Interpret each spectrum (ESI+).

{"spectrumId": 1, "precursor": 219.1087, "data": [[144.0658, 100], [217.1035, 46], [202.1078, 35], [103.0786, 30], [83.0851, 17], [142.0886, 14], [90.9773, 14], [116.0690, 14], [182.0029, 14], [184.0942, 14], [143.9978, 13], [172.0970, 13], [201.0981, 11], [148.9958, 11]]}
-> Mass differences fit H2O to 201.0981. Fragments with one fitting formula: 172.0970 C8H14NO3+, 144.0658 C6H10NO3+, 83.0851 C6H11+. Retention time: 60 s.

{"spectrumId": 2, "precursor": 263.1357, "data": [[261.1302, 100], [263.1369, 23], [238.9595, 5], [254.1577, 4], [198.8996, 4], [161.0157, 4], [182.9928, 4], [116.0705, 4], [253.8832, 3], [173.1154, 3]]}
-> Tentative composition C12H20N2NaO3+. This ion alone may not settle the call. Retention time: 111 s.

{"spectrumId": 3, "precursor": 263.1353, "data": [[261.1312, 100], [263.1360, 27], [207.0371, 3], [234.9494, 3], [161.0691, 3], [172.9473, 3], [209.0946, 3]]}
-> Tentative composition C12H20N2NaO3+. This ion alone may not settle the call. Retention time: 112 s.

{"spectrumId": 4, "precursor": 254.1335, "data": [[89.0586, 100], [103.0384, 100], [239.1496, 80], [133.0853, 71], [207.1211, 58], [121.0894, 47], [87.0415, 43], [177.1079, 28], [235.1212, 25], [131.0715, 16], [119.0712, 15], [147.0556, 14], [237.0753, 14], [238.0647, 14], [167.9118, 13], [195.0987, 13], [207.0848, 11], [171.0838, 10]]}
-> Fragments with one fitting formula: 103.0384 C4H7O3+, 89.0586 C4H9O2+. Retention time: 112 s.

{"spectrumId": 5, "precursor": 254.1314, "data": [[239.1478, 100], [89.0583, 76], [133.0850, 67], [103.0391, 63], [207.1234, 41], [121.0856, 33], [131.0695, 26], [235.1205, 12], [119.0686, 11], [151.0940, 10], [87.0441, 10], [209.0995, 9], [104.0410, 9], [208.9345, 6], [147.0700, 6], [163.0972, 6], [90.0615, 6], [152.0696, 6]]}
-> Not annotated. Retention time: 112 s.

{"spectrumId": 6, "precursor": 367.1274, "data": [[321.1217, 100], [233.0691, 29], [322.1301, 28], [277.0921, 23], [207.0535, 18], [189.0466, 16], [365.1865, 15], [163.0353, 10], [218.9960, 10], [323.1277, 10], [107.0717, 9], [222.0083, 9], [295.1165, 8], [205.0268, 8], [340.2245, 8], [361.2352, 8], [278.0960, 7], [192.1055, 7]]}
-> Tentative composition C20H19N2O5+. This scan alone may not settle the call. Retention time: 130 s.
Assigned peaks: m/z 322.1301 C19H18N2O3+• | m/z 321.1217 C19H17N2O3+ loss of CH2O2 | m/z 277.0921 C14H15NO5+• | m/z 233.0691 C15H9N2O+ loss of C5H10O4 | m/z 207.0535 C13H7N2O+ loss of C7H12O4 | m/z 163.0353 C4H7N2O5+

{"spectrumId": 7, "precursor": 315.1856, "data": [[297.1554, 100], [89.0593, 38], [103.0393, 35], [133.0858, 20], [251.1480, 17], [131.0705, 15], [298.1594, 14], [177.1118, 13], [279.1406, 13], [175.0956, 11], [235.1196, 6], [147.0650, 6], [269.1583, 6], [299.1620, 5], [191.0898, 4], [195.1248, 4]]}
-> Probably not a sample metabolite as such: magnesium adduct ion, MgC15H31O3S+. Retention time: 131 s.

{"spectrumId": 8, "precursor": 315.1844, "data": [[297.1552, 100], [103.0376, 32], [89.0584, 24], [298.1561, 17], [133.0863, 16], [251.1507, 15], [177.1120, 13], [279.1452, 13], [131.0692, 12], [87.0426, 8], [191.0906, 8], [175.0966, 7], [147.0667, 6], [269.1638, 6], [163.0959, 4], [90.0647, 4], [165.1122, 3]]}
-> Probably not a sample metabolite as such: magnesium adduct ion, MgC15H31O3S+. Retention time: 132 s.

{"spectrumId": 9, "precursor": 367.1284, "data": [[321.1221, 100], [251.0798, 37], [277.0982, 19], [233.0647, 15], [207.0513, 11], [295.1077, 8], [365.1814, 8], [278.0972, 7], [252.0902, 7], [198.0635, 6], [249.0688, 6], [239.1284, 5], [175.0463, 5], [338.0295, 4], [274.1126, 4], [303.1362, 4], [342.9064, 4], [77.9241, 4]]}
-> Tentative composition C20H19N2O5+. This scan alone may not settle the call. Retention time: 132 s.
Assigned peaks: m/z 321.1221 C19H17N2O3+ loss of CH2O2 | m/z 295.1077 C17H15N2O3+ loss of C3H4O2 | m/z 277.0982 C17H13N2O2+ loss of C3H6O3 | m/z 251.0798 C15H11N2O2+ loss of C5H8O3 | m/z 207.0513 C10H9NO4+•

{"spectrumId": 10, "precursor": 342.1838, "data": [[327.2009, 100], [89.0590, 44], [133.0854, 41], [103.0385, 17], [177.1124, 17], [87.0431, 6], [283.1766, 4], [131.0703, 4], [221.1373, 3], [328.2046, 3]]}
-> Probably not a sample metabolite as such: magnesium adduct ion, MgC18H28N3S+. Retention time: 143 s.

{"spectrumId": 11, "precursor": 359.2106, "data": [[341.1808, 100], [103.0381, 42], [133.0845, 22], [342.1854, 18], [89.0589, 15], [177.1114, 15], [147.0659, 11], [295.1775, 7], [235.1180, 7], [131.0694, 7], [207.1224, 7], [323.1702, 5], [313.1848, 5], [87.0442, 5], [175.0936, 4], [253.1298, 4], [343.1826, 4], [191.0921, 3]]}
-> Probably not a sample metabolite as such: magnesium adduct ion, MgC17H35O4S+. Retention time: 143 s.

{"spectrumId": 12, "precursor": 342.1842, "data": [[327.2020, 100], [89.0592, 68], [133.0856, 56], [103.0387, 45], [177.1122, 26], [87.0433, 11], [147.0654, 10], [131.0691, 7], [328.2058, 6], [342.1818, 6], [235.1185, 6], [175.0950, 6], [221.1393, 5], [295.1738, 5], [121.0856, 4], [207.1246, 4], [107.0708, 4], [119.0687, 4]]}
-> Probably not a sample metabolite as such: magnesium adduct ion, MgC18H28N3S+. Retention time: 144 s.

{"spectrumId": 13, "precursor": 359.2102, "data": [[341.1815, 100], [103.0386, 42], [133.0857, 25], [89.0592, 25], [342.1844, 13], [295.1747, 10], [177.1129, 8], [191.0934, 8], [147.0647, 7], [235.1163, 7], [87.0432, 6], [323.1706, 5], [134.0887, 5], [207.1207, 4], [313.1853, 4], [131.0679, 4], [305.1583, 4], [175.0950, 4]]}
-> Probably not a sample metabolite as such: magnesium adduct ion, MgC17H35O4S+. Retention time: 144 s.

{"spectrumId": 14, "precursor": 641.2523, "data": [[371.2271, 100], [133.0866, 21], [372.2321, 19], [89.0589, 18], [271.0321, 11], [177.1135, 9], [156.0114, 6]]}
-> Fragments with one fitting formula: 133.0866 C6H13O3+, 89.0589 C4H9O2+. Retention time: 151 s.

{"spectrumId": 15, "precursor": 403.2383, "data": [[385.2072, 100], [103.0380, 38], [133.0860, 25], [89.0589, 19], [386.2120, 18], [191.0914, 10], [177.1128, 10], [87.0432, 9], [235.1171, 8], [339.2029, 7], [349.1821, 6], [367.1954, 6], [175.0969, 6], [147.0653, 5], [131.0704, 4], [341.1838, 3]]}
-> Probably not a sample metabolite as such: magnesium adduct ion, MgC14H36N4O6Na+. Retention time: 153 s.

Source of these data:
Source: Homo sapiens
Acquired on: maXis
Study design: Untargeted LC-MS/MS metabolomics of fecal swab samples from a large citizen-science human gut cohort.
This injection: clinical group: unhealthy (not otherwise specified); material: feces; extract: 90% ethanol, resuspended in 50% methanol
Dataset: AmericanGut3K dataset
Accession: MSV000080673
